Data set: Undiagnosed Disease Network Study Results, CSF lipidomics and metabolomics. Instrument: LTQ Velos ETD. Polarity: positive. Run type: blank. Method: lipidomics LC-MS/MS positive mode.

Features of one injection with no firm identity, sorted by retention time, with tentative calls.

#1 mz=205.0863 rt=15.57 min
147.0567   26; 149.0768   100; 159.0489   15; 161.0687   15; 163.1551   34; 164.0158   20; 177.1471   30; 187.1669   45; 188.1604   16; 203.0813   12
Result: Ion formula probably C12H13O3+. A better scan would help confirm this. Some main peaks are unassigned, so the spectrum may be mixed.

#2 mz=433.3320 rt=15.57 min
98.9842   29; 149.0237   100 C8H5O3+; 149.0460   3; 208.9547   4; 210.9503   6; 247.1854   4; 343.0148   6; 344.0163   5; 345.0155   19; 363.0238   12
Result: Ion formula probably C27H45O4+. A better scan would help confirm this.
Possible structures for C27H44O4 [M+H]+ (probability): 2-O-decyl 1-O-nonyl benzene-1,2-dicarboxylate, CCCCCCCCCCOC(=O)c1ccccc1C(=O)OCCCCCCCCC: 11%; not listed: 89%

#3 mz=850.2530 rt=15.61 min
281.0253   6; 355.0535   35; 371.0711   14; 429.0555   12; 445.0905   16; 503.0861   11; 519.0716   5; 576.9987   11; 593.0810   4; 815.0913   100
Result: Likely siloxane background ion. A better scan would help confirm this.

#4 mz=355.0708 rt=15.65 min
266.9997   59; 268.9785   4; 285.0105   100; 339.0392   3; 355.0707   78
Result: Likely siloxane background ion.

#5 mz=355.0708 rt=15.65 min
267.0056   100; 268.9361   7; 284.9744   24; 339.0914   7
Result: Likely siloxane background ion.

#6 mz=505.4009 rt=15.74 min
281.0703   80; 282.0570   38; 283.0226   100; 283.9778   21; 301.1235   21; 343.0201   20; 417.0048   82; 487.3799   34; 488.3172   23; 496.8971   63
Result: Ion formula probably C30H53N2O4+. A better scan would help confirm this. Some main peaks are unassigned, so the spectrum may be mixed.

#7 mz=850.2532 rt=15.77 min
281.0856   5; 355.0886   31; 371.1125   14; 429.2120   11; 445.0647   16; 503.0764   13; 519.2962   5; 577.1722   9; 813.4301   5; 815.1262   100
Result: Likely siloxane background ion. A better scan would help confirm this.

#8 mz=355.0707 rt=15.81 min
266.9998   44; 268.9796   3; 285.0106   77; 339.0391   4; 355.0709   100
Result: Likely siloxane background ion.
